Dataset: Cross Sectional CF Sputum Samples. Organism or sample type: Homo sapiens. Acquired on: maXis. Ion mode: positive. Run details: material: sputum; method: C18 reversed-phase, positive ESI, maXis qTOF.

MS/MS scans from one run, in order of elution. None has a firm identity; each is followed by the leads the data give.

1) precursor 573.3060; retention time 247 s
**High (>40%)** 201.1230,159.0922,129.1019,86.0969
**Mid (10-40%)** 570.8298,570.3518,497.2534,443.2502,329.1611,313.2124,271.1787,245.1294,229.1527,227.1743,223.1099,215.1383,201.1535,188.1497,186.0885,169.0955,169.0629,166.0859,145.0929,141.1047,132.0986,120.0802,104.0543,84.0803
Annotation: Low-mass fragments fit 120.0802 C8H10N+, 86.0969 C5H12N+, 84.0803 C5H10N+. Commonly read as 120.0802 (phenylalanine immonium), 86.0969 (leucine or isoleucine immonium), 84.0803 (lysine or pipecolate immonium), though other structures fit. Formula: undetermined. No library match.

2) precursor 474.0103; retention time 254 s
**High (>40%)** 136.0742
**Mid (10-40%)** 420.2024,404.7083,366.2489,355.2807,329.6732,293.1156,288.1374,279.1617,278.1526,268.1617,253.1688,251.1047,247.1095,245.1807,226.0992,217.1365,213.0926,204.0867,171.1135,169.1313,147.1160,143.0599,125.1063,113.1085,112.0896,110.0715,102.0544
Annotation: Low-mass fragments fit 143.0599 C9H7N2+, 102.0544 C4H8NO2+. Formula: undetermined. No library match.

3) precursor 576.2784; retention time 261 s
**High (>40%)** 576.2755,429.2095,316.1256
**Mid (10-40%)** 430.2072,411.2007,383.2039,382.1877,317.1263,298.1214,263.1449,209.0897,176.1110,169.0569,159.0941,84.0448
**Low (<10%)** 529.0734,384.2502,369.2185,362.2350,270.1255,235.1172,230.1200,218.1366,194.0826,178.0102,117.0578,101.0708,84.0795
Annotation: Low-mass fragments fit 101.0708 C4H9N2O+, 84.0448 C4H6NO+. Formula: undetermined. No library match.

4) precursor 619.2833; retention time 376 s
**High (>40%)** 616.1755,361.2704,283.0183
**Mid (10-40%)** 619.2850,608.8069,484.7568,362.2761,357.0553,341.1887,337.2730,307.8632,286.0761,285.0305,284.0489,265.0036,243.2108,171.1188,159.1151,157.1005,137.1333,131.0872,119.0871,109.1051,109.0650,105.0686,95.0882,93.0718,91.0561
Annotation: Low-mass fragments fit 157.1005 C12H13+, 137.1333 C10H17+. Formula: undetermined. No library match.

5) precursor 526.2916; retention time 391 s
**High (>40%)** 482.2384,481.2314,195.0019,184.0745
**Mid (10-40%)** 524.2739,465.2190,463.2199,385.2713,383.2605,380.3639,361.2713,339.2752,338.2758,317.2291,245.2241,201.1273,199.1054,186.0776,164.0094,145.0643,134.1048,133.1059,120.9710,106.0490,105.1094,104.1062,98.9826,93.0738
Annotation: Mass differences fit C2H8NO4P to 385.2713. Low-mass fragments fit 106.0490 C3H8NO3+, 104.1062 C5H14NO+. Commonly read as 104.1062 (choline), though other structures fit. Formula: undetermined. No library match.

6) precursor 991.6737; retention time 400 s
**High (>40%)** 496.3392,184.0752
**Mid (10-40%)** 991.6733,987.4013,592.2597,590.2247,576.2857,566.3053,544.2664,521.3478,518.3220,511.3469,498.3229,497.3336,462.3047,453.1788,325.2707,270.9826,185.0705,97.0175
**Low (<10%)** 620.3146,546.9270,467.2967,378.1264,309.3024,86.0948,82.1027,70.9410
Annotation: Tentative composition C48H101N2O14P2+. Another ion of the same compound would help confirm this.
Annotated peaks: 184.0752 = C12H10NO+ | 185.0705 = C11H9N2O+ | 518.3220 = C26H49NO7P+ | 991.6733 = C48H101N2O14P2+ precursor

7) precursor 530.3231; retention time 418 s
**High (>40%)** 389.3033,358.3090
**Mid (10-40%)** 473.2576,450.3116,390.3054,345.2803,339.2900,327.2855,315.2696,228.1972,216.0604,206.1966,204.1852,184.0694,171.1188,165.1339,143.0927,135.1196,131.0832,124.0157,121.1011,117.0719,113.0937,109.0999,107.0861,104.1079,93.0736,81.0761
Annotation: Composition C27H49NO7P+; not identified further.

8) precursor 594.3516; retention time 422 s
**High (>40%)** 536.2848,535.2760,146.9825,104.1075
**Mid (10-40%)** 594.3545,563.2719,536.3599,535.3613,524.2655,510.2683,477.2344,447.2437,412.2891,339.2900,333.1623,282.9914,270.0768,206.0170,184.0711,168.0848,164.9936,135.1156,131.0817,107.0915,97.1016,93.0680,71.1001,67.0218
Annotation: Probably LPC 22:4, C30H54NO7P, as [M+Na]+.
Annotated peaks: 97.1016 = C7H13+ | 104.1075 = C5H14NO+ | 135.1156 = C10H15+ | 146.9825 = C2H5NaO4P+ | 339.2900 = C21H39O3+ | 477.2344 = C24H39NaO6P+ | 510.2683 = C25H44NaO7P+• | 535.2760 = C27H45NaO7P+ | 536.2848 = C27H46NaO7P+• | 594.3545 = C30H54NNaO7P+ precursor

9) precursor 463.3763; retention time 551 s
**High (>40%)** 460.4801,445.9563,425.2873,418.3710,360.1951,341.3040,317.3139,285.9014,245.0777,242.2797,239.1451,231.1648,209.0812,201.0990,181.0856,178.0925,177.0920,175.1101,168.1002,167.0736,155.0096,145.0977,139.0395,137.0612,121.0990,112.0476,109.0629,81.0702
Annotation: Tentative composition C29H51O4+. This scan alone may not settle the call. Some main peaks are unassigned, so the spectrum may be mixed.

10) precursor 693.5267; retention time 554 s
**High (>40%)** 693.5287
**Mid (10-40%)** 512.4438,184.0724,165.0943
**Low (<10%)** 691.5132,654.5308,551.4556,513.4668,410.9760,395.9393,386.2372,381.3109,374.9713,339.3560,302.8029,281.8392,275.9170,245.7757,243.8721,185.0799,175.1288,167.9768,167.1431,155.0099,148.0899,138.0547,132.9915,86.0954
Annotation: Mass differences fit C6H12O6 to 513.4668. Low-mass fragments fit 86.0954 C5H12N+. Formula: undetermined. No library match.

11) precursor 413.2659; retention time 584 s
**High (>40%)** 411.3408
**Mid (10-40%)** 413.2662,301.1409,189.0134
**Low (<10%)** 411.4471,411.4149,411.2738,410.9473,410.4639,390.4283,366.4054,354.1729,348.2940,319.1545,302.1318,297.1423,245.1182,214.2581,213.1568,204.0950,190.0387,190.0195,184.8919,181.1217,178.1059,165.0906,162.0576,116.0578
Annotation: Composition C24H38NaO4+; not identified further. This scan alone may not settle the call. Some main peaks are unassigned, so the spectrum may be mixed.

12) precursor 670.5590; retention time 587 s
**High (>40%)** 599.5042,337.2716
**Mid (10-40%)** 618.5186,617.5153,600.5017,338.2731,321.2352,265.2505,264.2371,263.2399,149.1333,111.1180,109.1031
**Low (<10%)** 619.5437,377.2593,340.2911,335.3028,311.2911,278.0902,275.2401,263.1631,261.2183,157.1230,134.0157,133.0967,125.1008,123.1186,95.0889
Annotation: Low-mass fragments fit 157.1230 C9H17O2+, 149.1333 C11H17+, 133.0967 C5H13N2O2+. Formula: undetermined. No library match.

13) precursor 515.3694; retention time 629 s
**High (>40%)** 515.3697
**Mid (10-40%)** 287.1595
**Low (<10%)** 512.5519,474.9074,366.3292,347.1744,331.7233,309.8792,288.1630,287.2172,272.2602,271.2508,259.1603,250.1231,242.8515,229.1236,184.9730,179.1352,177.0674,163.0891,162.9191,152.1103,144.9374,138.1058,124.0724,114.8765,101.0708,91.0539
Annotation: Low-mass fragments fit 101.0708 C4H9N2O+, 91.0539 C7H7+. Commonly read as 91.0539 (benzyl or tropylium), though other structures fit. Formula: undetermined. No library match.

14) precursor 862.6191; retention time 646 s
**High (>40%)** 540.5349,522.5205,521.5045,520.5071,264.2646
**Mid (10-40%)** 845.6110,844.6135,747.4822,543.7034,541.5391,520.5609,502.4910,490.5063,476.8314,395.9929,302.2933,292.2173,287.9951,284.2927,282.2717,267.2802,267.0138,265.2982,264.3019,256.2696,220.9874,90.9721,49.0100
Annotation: Tentative composition C46H88NO13+.

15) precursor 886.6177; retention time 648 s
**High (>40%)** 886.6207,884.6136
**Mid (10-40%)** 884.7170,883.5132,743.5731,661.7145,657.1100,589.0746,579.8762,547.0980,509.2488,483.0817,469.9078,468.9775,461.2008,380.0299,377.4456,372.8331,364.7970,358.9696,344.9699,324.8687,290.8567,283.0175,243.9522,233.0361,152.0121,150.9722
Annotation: Tentative composition C46H89NNaO13+. Another ion of the same compound would help confirm this.

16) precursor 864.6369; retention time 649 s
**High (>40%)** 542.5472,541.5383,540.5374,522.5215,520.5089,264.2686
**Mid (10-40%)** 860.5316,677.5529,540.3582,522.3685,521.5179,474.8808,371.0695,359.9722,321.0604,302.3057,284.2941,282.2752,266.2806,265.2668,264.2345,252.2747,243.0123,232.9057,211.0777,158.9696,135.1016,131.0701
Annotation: C46H90NO13+; most likely C46H89NO13 as [M+H]+. No structure assigned. Class: Sphingolipids.
Annotated peaks: 131.0701 = C6H11O3+ | 135.1016 = C6H15O3+ | 243.0123 = C9H7O8+ | 264.2686 = C18H34N+ | 284.2941 = C18H38NO+ | 302.3057 = C18H40NO2+ | 321.0604 = C15H13O8+ | 520.5089 = C34H66NO2+ | 522.5215 = C34H68NO2+ | 540.5374 = C34H70NO3+ | 542.5472 = C34H72NO3+ | 677.5529 = C38H77O9+

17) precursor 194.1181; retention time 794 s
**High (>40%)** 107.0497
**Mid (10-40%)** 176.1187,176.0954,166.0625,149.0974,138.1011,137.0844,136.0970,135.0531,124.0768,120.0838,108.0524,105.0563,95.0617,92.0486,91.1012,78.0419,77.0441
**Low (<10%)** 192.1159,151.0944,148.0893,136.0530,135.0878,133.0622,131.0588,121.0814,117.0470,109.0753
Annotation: C11H16NO2+; most likely C11H15NO2 as [M+H]+. No structure assigned.
